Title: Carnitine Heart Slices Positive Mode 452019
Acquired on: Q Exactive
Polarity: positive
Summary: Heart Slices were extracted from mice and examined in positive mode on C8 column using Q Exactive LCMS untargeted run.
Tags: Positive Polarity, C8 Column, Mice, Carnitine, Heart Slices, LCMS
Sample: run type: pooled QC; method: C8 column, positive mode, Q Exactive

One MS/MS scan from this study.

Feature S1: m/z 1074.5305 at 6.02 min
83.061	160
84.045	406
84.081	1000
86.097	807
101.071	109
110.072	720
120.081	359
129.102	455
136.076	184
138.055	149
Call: Small ions: 120.081 C8H10N+, 110.072 C5H8N3+, 101.071 C4H9N2O+, 86.097 C5H12N+, 84.081 C5H10N+, 84.045 C4H6NO+, 83.061 C4H7N2+. Often a marker: 120.081 (phenylalanine immonium), 110.072 (histidine immonium), 84.081 (lysine or pipecolate immonium); isomers are possible. No formula scored well. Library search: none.
